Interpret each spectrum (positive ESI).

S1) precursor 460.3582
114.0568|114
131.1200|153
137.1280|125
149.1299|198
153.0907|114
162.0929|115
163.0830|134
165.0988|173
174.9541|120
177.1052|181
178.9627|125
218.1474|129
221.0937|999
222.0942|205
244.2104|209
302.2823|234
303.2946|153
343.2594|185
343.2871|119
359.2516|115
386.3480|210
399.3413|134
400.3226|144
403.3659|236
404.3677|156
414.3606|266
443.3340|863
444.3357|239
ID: Formula candidates: C25H51NO4P+ (74% of fragment height). Under C25H51NO4P+: peaks explained: 443.3340 C25H48O4P+, 221.0937 C9H18O4P+, 162.0929 C10H12NO+. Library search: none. Observed at 11.1 min.

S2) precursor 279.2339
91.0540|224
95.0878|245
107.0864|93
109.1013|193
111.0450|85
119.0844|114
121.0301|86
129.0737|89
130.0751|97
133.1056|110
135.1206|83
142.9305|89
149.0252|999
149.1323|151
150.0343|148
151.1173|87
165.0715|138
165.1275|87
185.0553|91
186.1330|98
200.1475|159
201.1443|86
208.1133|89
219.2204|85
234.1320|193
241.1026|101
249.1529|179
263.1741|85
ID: Best ion formula, uncertain: C18H31O2+. Some main peaks are unassigned, so the spectrum may be mixed. Observed at 11.2 min.

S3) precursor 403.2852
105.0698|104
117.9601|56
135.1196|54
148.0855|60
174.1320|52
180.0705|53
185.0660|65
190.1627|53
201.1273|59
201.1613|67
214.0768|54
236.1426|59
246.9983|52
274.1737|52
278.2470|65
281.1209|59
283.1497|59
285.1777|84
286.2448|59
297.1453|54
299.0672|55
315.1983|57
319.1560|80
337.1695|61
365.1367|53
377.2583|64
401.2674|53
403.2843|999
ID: Best ion formula, uncertain: C25H39O4+. This scan alone may not settle the call. Observed at 11.2 min.

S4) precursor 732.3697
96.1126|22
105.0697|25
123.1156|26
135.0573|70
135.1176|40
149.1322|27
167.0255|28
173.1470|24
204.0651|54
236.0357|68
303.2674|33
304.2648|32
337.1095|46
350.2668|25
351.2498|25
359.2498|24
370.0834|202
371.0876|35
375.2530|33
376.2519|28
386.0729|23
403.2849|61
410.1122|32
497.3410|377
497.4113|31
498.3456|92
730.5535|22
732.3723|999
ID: Fragments with one fitting formula: 135.1176 C10H15+. No formula scored well. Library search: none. Observed at 11.2 min.

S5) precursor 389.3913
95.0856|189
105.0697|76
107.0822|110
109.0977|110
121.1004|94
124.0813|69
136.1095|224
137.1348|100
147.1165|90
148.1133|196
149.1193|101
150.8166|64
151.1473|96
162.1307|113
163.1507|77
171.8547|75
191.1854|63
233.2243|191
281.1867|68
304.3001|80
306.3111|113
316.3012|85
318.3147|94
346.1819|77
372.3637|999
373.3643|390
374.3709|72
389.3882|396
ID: Neutral losses: NH3 to 372.3637. Fragments with one fitting formula: 148.1133 C10H14N+. No formula scored well. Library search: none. Observed at 11.3 min.

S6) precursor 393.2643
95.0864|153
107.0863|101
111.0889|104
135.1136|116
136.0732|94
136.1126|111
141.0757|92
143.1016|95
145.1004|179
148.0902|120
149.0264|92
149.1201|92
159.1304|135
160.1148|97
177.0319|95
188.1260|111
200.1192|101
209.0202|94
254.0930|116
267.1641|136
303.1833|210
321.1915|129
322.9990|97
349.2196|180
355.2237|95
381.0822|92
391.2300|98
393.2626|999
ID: Best ion formula, uncertain: C23H37O5+. This scan alone may not settle the call. Observed at 11.3 min.

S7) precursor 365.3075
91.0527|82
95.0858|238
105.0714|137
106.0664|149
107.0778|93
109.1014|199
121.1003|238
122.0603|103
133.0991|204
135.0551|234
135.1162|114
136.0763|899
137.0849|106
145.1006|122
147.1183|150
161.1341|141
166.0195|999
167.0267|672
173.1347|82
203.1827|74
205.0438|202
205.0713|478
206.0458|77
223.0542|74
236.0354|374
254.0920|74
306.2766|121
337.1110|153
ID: Ion formula C23H41O3+; adduct and structure open. This scan alone may not settle the call. Some main peaks are unassigned, so the spectrum may be mixed. Observed at 11.4 min.

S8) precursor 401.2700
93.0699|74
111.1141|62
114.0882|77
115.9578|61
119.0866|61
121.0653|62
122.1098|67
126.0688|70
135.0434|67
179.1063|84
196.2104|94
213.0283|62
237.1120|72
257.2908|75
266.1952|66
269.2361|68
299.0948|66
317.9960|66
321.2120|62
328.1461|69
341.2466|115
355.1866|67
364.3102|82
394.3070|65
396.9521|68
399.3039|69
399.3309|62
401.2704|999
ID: Best ion formula, uncertain: C25H37O4+. This scan alone may not settle the call. Observed at 11.4 min.

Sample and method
The study covers: Homo sapiens, Rattus norvegicus
Mass spectrometer: maXis
Preparation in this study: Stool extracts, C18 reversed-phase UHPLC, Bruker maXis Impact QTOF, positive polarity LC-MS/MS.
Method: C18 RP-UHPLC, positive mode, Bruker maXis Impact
Material: stool
Dataset: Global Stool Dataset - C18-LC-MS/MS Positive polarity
